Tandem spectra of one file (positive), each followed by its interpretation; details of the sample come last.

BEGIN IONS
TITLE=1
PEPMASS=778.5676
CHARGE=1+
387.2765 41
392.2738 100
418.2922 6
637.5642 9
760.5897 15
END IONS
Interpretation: Tentative composition C45H81NO7P+. A better scan would help confirm this. Eluted at 3022 s.

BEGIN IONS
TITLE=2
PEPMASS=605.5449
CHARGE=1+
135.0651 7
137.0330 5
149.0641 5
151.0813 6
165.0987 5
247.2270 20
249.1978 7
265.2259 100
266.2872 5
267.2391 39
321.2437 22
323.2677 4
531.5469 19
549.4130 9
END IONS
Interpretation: Composition C39H73O4+; not identified further. A better scan would help confirm this. Eluted at 3025 s.

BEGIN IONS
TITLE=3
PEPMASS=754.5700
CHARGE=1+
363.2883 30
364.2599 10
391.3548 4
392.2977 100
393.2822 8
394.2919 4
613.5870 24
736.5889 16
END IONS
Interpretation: Composition C43H81NO7P+; not identified further. Eluted at 3053 s.

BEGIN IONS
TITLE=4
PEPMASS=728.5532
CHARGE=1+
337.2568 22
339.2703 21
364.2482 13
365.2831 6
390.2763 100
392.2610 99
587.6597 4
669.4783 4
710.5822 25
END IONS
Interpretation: Tentative composition C41H79NO7P+. A better scan would help confirm this. Eluted at 3076 s.

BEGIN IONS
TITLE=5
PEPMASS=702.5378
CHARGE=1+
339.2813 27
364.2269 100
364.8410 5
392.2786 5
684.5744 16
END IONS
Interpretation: Composition C39H77NO7P+; not identified further. A better scan would help confirm this. Eluted at 3079 s.

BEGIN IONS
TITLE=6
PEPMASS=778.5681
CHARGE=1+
359.2394 5
387.2866 38 C25H39O3+
392.2588 100
420.3018 24
637.5574 10
760.6041 18
END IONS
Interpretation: Tentative composition C45H81NO7P+. Confidence 0.79. Eluted at 3083 s.

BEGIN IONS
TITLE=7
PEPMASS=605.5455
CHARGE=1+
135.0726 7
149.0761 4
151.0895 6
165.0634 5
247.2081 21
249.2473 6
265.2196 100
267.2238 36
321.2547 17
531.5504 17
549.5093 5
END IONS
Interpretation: Composition C39H73O4+; not identified further. A better scan would help confirm this. Eluted at 3085 s.

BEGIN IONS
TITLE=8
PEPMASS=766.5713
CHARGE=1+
184.0159 24
361.2603 24
378.2646 8
406.2822 100
406.8933 4
625.5647 65 C39H78O3P+
707.4990 10
748.6223 16
END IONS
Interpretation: Tentative composition C44H81NO7P+. A better scan would help confirm this. Confidence 0.76. Eluted at 3092 s.

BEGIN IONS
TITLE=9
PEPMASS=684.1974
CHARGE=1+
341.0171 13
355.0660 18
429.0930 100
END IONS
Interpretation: Reads as siloxane background ion. A better scan would help confirm this. Confidence 0.93. Eluted at 3094 s.

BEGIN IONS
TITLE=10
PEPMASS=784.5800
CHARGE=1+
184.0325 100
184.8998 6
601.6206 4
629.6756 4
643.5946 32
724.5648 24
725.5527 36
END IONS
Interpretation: Tentative composition C44H83NO8P+. A better scan would help confirm this. Eluted at 3096 s.

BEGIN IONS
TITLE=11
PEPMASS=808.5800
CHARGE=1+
184.0017 100
391.2668 4
625.5436 10
628.6266 4
639.6331 7
667.6093 19
749.5432 57 C44H78O7P+ (C2H5NO lost)
790.6695 4
END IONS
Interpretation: Tentatively the lipid PC 38:5 (C46H82NO8P, [M+H]+). A better scan would help confirm this. Confidence 0.62. Eluted at 3103 s.

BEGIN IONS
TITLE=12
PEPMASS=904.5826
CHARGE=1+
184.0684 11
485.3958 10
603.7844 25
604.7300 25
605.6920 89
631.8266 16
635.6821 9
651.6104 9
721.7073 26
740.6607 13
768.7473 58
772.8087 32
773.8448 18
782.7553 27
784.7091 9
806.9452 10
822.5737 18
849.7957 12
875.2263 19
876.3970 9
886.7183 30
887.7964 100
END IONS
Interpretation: Tentative composition C47H87NO13P+. Some main peaks are unassigned, so the spectrum may be mixed. Eluted at 3111 s.

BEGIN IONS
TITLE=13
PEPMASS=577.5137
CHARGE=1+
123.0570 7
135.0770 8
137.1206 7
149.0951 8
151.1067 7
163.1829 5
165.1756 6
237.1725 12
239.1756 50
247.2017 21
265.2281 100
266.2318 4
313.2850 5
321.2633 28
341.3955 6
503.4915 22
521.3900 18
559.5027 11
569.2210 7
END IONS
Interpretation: Tentative composition C37H69O4+. A better scan would help confirm this. Eluted at 3119 s.

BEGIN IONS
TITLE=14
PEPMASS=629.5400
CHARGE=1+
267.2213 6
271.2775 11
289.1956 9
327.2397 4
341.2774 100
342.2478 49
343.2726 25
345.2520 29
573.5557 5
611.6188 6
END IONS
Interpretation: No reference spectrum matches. Candidate ion formulas, none certain: C36H73N2O6+, score 0.14. Eluted at 3125 s.

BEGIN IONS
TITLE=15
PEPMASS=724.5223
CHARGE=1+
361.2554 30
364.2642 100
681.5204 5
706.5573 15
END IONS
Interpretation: Tentative composition C39H76NNaO7P+. This ion alone may not settle the call. Eluted at 3136 s.

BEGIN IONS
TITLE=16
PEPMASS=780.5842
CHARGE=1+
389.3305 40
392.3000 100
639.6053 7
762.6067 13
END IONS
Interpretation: Tentative composition C45H83NO7P+. A better scan would help confirm this. Eluted at 3139 s.

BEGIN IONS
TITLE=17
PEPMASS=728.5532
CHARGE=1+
337.2559 15
339.2786 21
364.2473 9
365.2794 5 C19H42O4P+
390.2596 100 C23H36NO4+
392.2834 70
669.5060 6
710.5754 24
END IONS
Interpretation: Tentative composition C41H79NO7P+. Confidence 0.58. Eluted at 3141 s.

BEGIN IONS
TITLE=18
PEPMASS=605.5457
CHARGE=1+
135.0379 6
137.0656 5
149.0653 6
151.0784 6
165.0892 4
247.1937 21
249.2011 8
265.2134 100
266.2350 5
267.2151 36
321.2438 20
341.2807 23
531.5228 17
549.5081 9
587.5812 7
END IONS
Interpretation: Composition C39H73O4+; not identified further. A better scan would help confirm this. Eluted at 3150 s.

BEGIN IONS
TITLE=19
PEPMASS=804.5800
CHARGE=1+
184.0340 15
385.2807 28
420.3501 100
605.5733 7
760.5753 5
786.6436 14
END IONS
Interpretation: Tentative composition C47H83NO7P+. Likely class: Glycerophospholipids. A better scan would help confirm this. Confidence 0.83. Eluted at 3152 s.

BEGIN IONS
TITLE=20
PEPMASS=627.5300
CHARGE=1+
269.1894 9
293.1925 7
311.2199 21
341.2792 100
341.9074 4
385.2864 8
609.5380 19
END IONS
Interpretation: Tentative composition C41H71O4+. A better scan would help confirm this. Some main peaks are unassigned, so the spectrum may be mixed. Eluted at 3157 s.

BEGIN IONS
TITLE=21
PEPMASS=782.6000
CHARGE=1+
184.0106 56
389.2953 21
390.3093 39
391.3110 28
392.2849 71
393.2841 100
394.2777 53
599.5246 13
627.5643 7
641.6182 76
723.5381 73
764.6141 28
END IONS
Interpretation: Tentative composition C45H85NO7P+. Eluted at 3159 s.

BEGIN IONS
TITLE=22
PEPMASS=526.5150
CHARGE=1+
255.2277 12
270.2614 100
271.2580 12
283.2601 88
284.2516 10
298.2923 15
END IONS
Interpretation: Composition C33H68NO3+; not identified further. A better scan would help confirm this. Eluted at 3161 s.

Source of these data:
Sample origin: Homo sapiens
Mass spectrometer: LTQ Orbitrap Velos
Preparation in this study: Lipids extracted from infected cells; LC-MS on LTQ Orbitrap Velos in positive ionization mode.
Run details: dose: MOI 5; treatment: icSARS-CoV delta ORF6 mutant infection; strain: 2B4; time: 24 h post-infection; method: lipidomics, positive ionization, LTQ Orbitrap Velos; material: cells
Study: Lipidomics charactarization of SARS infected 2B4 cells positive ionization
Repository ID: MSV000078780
